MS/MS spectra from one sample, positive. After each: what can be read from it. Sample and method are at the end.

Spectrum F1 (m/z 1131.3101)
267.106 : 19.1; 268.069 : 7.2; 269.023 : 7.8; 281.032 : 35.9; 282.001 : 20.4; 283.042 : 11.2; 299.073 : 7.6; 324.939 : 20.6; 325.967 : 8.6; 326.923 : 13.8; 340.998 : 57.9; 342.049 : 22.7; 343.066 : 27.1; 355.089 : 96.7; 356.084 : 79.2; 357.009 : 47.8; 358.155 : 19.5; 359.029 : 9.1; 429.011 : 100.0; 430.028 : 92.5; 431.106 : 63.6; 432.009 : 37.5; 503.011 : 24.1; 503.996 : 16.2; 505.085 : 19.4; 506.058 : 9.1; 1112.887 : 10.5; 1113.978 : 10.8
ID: Reads as siloxane background ion. This scan alone may not settle the call. Confidence 0.93. Observed at 25.5 min.

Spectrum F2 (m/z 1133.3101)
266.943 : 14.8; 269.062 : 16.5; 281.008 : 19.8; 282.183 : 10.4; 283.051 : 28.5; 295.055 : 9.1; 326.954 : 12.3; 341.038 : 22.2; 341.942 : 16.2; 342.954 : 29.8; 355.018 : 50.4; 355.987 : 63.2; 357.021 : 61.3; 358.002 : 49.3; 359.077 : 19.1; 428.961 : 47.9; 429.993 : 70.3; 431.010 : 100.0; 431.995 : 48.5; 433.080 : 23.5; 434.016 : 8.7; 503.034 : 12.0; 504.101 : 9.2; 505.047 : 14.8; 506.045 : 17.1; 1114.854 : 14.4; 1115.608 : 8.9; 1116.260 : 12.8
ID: Reads as siloxane background ion. This scan alone may not settle the call. Confidence 0.93. Observed at 25.5 min.

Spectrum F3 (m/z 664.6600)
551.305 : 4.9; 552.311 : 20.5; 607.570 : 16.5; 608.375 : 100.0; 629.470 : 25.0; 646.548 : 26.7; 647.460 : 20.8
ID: Tentative composition C43H86NO3+. Much of the strong signal is not assigned to this ion. Observed at 25.7 min.

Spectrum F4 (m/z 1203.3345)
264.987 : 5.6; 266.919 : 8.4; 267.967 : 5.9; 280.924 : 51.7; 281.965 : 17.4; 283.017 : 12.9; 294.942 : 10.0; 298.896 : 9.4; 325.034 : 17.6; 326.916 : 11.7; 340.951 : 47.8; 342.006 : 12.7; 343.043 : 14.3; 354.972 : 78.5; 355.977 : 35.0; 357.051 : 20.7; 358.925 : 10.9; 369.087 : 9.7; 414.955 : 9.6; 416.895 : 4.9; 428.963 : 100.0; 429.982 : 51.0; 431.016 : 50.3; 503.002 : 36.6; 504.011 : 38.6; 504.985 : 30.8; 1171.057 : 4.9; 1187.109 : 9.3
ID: Reads as siloxane background ion. This scan alone may not settle the call. Confidence 0.93. Observed at 25.7 min.

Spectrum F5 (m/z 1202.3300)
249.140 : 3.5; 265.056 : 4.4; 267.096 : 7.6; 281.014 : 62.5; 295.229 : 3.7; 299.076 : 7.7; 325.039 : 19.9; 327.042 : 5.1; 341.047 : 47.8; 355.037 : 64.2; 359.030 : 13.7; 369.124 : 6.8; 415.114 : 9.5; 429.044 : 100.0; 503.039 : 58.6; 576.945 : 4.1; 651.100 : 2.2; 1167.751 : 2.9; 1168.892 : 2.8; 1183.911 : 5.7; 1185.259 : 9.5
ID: Reads as siloxane background ion. This scan alone may not settle the call. Confidence 0.93. Observed at 25.8 min.

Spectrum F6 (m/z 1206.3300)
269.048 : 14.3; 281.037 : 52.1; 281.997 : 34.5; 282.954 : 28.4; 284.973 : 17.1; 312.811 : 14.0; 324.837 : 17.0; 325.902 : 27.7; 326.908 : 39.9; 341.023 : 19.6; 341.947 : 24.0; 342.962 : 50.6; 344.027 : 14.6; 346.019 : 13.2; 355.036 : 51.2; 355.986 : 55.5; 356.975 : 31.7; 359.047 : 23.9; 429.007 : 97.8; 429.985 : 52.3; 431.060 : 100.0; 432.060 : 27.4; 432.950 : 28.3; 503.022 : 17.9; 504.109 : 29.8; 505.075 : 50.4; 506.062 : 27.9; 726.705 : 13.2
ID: Reads as siloxane background ion. This scan alone may not settle the call. Confidence 0.93. Observed at 25.9 min.

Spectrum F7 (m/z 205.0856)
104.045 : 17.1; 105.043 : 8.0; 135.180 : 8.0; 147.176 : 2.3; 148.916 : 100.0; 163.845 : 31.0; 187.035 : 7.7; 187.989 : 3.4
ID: Composition C12H13O3+; not identified further. This scan alone may not settle the call. Much of the strong signal is not assigned to this ion. Observed at 25.9 min.

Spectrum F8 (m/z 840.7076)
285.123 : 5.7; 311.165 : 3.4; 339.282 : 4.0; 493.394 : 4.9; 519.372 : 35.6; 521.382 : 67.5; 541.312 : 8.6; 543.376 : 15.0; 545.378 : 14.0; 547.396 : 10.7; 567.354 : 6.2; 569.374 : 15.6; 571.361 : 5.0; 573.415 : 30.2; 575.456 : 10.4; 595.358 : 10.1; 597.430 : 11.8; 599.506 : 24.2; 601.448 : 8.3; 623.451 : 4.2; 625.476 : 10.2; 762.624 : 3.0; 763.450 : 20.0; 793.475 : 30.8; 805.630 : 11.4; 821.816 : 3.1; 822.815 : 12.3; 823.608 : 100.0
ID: Tentative composition C53H94NO6+. Much of the strong signal is not assigned to this ion. Observed at 26.0 min.

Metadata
Sample origin: Homo sapiens
Acquired on: LTQ Velos ETD
This injection: method: LC-MS/MS lipidomics, positive mode; material: blood plasma; clinical group: undiagnosed disease network participant (proband or relative)
Study: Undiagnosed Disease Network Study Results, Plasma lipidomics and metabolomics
